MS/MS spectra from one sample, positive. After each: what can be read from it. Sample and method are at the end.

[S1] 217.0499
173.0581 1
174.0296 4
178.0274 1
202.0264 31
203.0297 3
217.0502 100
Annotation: Likely Bergapten, COc1c2ccoc2cc2oc(=O)ccc12 or a close isomer (C12H8O4, [M+H]+). Eluted at 4.3 min.
Possible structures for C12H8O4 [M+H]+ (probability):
Bergapten, COc1c2ccoc2cc2oc(=O)ccc12 46%
methoxsalen, COc1c2occc2cc2ccc(=O)oc12 6%
4-methoxyfuro[2,3-f]chromen-7-one, COc1cc2oc(=O)ccc2c2occc12 6%
something else 42%

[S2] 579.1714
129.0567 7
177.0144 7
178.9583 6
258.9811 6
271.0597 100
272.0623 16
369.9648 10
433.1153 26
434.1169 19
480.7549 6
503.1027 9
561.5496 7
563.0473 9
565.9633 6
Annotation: [M+H]+ of C27H30O14; a weak lead is Rhoifolin, CC1OC(OC2C(Oc3cc(O)c4c(=O)cc(-c5ccc(O)cc5)oc4c3)OC(CO)C(O)C2O)C(O)C(O)C1O or something close to it. A better scan would help confirm this. Eluted at 2.7 min.
Possible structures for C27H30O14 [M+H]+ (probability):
Rhoifolin, CC1OC(OC2C(Oc3cc(O)c4c(=O)cc(-c5ccc(O)cc5)oc4c3)OC(CO)C(O)C2O)C(O)C(O)C1O 8%
Isorhoifolin, CC1OC(OCC2OC(Oc3cc(O)c4c(=O)cc(-c5ccc(O)cc5)oc4c3)C(O)C(O)C2O)C(O)C(O)C1O 3%
CC1OC(OC2C(Oc3c(O)cc4oc(-c5ccccc5)cc(=O)c4c3O)OC(CO)C(O)C2O)C(O)C(O)C1O 3%
something else 86%
Assigned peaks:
m/z 433.1153 C21H21O10+
m/z 271.0597 C15H11O5+

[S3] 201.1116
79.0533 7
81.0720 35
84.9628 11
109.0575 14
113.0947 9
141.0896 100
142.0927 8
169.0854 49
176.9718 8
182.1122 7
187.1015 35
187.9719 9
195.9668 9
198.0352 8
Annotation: Likely formula C10H16O4 ([M+H]+, ion C10H17O4+). Eluted at 4.6 min.
Possible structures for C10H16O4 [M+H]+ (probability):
dimethyl cyclohexanedicarboxylate, COC(=O)C1CCC(C(=O)OC)CC1 19%
dimethyl (1R,2R)-cyclohexane-1,2-dicarboxylate, COC(=O)C1CCCCC1C(=O)OC 4%
something else 77%
Assigned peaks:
m/z 169.0854 C9H13O3+ (loss of CH4O)
m/z 141.0896 C8H13O2+ (loss of C2H4O2)
m/z 113.0947 C7H13O+ (loss of C3H4O3)
m/z 79.0533 C6H7+

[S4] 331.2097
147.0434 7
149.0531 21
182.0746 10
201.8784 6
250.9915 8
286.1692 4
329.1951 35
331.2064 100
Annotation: Ion formula probably C15H32NaO6+. Another ion of the same compound would help confirm this. Eluted at 3.0 min.

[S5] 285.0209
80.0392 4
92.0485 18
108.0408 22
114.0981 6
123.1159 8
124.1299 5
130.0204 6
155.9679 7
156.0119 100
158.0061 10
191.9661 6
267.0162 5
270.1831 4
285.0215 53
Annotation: [M+H]+ of C10H9ClN4O2S, probably Sulfachloropyridazine, Nc1ccc(S(=O)(=O)Nc2ccc(Cl)nn2)cc1. Eluted at 2.2 min.
Possible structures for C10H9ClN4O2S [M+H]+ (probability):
Sulfachloropyridazine, Nc1ccc(S(=O)(=O)Nc2ccc(Cl)nn2)cc1 88%
Sulfaclozine, Nc1ccc(S(=O)(=O)Nc2cncc(Cl)n2)cc1 4%
something else 8%
Assigned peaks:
m/z 285.0215 C10H10ClN4O2S+ (precursor)
m/z 156.0119 C6H6NO2S+
m/z 92.0485 C6H6N+

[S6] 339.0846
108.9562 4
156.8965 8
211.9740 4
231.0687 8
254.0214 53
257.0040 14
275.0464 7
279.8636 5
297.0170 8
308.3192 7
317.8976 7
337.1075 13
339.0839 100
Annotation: Likely formula C17H16O6 ([M+Na]+, ion C17H16NaO6+). Eluted at 5.0 min.

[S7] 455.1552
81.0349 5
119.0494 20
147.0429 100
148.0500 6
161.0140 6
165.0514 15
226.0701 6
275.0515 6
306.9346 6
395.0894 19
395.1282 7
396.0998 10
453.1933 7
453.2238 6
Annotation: Ion formula probably C21H27O11+. Eluted at 3.0 min.
Assigned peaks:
m/z 147.0429 C9H7O2+
m/z 119.0494 C8H7O+

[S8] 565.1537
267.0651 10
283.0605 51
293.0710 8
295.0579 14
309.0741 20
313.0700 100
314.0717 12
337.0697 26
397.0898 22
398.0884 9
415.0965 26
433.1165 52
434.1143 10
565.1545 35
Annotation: [M+H]+ of C26H28O14; a weak lead is O=c1cc(-c2ccc(O)cc2)oc2c(C3OC(CO)C(O)C(O)C3OC3OC(CO)C(O)C3O)c(O)cc(O)c12 or something close to it. Eluted at 2.2 min.
Possible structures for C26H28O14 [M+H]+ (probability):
Isovitexin 2''-O-arabinoside, O=c1cc(-c2ccc(O)cc2)oc2cc(O)c(C3OC(CO)C(O)C(O)C3OC3OCC(O)C(O)C3O)c(O)c12 10%
O=c1cc(-c2ccc(O)cc2)oc2c(C3OC(CO)C(O)C(O)C3OC3OCC(O)C(O)C3O)c(O)cc(O)c12 6%
O=c1cc(-c2ccc(O)cc2)oc2c(C3OC(CO)C(O)C(O)C3OC3OC(CO)C(O)C3O)c(O)cc(O)c12 4%
something else 80%
Assigned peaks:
m/z 565.1545 C26H29O14+ (precursor)
m/z 397.0898 C21H17O8+
m/z 337.0697 C19H13O6+
m/z 313.0700 C17H13O6+
m/z 309.0741 C18H13O5+
m/z 295.0579 C17H11O5+
m/z 293.0710 C7H17O12+
m/z 283.0605 C16H11O5+
m/z 267.0651 C16H11O4+

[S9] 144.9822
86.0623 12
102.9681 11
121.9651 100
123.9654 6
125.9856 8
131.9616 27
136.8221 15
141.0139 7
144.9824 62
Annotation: Ion formula probably C5H2N2NaS+. A better scan would help confirm this. Some main peaks are unassigned, so the spectrum may be mixed. Eluted at 6.4 min.

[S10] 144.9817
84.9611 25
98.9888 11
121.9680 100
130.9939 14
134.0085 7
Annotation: Ion formula probably C2H7ClO3P+. Some main peaks are unassigned, so the spectrum may be mixed. Eluted at 6.6 min.

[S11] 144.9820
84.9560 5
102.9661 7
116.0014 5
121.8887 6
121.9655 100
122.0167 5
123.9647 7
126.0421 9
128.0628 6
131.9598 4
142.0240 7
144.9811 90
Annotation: Likely inorganic or metal-containing ion. Eluted at 6.7 min.

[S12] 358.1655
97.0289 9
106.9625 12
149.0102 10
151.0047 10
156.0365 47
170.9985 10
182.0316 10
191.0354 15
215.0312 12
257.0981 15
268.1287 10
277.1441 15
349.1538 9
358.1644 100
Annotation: Unassigned. Eluted at 6.2 min.

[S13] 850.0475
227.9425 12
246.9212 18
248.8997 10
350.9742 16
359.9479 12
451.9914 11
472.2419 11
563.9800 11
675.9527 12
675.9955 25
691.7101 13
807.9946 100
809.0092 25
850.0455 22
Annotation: Precursor loses C3H6 to 807.9946. Eluted at 3.0 min.

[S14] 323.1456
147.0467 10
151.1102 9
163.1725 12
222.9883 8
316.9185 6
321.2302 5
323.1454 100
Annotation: The ion is C15H24NaO6+. Another ion of the same compound would help confirm this. Eluted at 5.8 min.

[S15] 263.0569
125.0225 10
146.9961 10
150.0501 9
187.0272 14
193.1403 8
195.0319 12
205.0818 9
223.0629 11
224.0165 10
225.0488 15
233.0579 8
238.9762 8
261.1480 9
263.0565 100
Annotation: Likely siloxane background ion. A better scan would help confirm this. Eluted at 4.8 min.

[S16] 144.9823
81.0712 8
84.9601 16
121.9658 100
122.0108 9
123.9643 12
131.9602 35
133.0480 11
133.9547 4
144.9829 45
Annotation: Likely inorganic or metal-containing ion. Eluted at 6.6 min.

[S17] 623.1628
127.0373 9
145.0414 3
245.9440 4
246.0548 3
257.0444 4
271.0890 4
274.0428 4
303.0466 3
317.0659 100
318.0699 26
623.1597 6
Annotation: [M+H]+ of C28H30O16; a weak lead is COc1cc(-c2oc3cc(O)cc(O)c3c(=O)c2OC2OC(COC(=O)CC(C)(O)CC(=O)O)C(O)C(O)C2O)ccc1O or something close to it. Eluted at 3.0 min.
Possible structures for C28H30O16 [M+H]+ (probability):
COc1cc(-c2oc3cc(O)cc(O)c3c(=O)c2OC2OC(COC(=O)CC(C)(O)CC(=O)O)C(O)C(O)C2O)ccc1O 18%
something else 82%
Assigned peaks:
m/z 623.1597 C28H31O16+ (precursor)
m/z 317.0659 C16H13O7+
m/z 127.0373 C6H7O3+

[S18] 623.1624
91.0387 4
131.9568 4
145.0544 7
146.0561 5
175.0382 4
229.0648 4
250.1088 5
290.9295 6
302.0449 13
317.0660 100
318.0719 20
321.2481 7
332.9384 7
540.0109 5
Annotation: Likely formula C28H30O16 ([M+H]+, ion C28H31O16+). Eluted at 3.0 min.
Assigned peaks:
m/z 317.0660 C16H13O7+
m/z 229.0648 C17H9O+
m/z 175.0382 C10H7O3+
m/z 91.0387 C3H7O3+

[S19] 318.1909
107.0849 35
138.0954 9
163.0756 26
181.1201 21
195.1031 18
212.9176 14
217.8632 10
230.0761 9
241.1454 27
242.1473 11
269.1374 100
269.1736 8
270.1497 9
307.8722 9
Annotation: Likely formula C15H24O6 ([M+NH4]+, ion C15H28NO6+). A better scan would help confirm this. Eluted at 5.7 min.
Assigned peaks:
m/z 269.1374 C14H21O5+ (loss of CH7NO)
m/z 163.0756 C10H11O2+
m/z 107.0849 C8H11+

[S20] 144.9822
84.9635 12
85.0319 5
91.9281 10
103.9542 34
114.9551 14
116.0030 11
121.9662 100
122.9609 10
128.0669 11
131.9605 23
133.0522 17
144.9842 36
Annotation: Likely inorganic or metal-containing ion. Eluted at 6.0 min.

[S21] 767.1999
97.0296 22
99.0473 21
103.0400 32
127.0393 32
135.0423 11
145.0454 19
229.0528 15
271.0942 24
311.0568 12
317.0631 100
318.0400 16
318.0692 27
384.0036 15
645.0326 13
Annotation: Ion formula probably C34H39O20+. Eluted at 3.3 min.
Assigned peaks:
m/z 317.0631 C16H13O7+
m/z 271.0942 C16H15O4+
m/z 229.0528 C6H13O9+
m/z 135.0423 C8H7O2+
m/z 127.0393 C6H7O3+
m/z 103.0400 C4H7O3+

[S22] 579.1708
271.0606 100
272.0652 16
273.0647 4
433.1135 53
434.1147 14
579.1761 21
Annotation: [M+H]+ of C27H30O14; a weak lead is Isorhoifolin, CC1OC(OCC2OC(Oc3cc(O)c4c(=O)cc(-c5ccc(O)cc5)oc4c3)C(O)C(O)C2O)C(O)C(O)C1O or something close to it. Eluted at 2.7 min.
Possible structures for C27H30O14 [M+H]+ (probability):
Isorhoifolin, CC1OC(OCC2OC(Oc3cc(O)c4c(=O)cc(-c5ccc(O)cc5)oc4c3)C(O)C(O)C2O)C(O)C(O)C1O 68%
something else 32%
Assigned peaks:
m/z 433.1135 C21H21O10+
m/z 271.0606 C15H11O5+

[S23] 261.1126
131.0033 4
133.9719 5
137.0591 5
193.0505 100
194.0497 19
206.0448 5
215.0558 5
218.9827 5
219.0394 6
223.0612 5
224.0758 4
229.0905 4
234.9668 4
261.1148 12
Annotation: Likely formula C15H16O4 ([M+H]+, ion C15H17O4+). A better scan would help confirm this. Eluted at 6.6 min.
Assigned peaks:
m/z 193.0505 C10H9O4+ (loss of C5H8)
m/z 137.0591 C8H9O2+

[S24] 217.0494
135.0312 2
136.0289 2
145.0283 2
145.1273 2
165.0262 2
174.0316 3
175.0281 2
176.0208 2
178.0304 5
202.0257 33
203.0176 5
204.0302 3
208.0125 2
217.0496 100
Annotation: Likely formula C12H8O4 ([M+H]+, ion C12H9O4+). Eluted at 4.3 min.
Possible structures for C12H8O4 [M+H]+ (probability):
Bergapten, COc1c2ccoc2cc2oc(=O)ccc12 26%
4-methoxyfuro[3,2-g]chromen-5-one, COc1c2ccoc2cc2occc(=O)c12 12%
4-methoxyfuro[2,3-f]chromen-7-one, COc1cc2oc(=O)ccc2c2occc12 8%
Isobergaptene, COc1cc2occc2c2oc(=O)ccc12 5%
4-methoxyfuro[2,3-g]isochromen-5-one, COc1c2ccoc2cc2ccoc(=O)c12 5%
something else 44%
Assigned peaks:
m/z 217.0496 C12H9O4+ (precursor)
m/z 145.0283 C9H5O2+ (loss of C3H4O2)

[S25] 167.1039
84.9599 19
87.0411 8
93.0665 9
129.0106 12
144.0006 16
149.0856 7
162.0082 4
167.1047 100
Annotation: Ion formula probably C8H16NaO2+. A better scan would help confirm this. Eluted at 2.0 min.

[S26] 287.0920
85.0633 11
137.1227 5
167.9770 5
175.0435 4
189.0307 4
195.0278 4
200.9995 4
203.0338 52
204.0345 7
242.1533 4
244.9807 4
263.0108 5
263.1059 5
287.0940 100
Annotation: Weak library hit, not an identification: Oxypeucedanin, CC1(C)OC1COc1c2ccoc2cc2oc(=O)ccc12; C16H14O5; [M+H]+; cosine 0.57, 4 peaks. Eluted at 5.1 min.

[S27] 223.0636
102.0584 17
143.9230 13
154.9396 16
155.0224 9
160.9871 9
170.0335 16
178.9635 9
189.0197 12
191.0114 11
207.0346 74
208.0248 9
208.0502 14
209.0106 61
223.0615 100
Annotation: Likely siloxane background ion. A better scan would help confirm this. Eluted at 4.8 min.

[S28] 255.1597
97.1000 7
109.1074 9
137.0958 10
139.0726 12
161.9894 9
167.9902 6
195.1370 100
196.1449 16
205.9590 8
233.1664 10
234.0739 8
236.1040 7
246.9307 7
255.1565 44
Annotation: Ion formula probably C14H23O4+. Eluted at 4.9 min.
Possible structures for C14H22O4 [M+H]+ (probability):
(6-heptyl-5-oxo-2H-pyran-2-yl) acetate, CCCCCCCC1OC(OC(C)=O)C=CC1=O 14%
methyl 2,3,5-triethyl-4,6-dioxocyclohexane-1-carboxylate, CCC1C(=O)C(CC)C(CC)C(C(=O)OC)C1=O 5%
something else 81%
Assigned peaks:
m/z 255.1565 C14H23O4+ (precursor)
m/z 195.1370 C12H19O2+ (loss of C2H4O2)
m/z 137.0958 C9H13O+
m/z 97.1000 C7H13+

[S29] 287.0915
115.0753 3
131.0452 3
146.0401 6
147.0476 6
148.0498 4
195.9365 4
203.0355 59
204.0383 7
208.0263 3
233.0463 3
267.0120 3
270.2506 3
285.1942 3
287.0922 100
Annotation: Likely formula C16H14O5 ([M+H]+, ion C16H15O5+). Eluted at 5.0 min.

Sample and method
Organism: Citrus medica
MS platform: maXis 4G
Preparation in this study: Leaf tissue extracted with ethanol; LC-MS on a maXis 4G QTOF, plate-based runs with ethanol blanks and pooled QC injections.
Material: leaf
Extract: ethanol
Strain: Citron
Study: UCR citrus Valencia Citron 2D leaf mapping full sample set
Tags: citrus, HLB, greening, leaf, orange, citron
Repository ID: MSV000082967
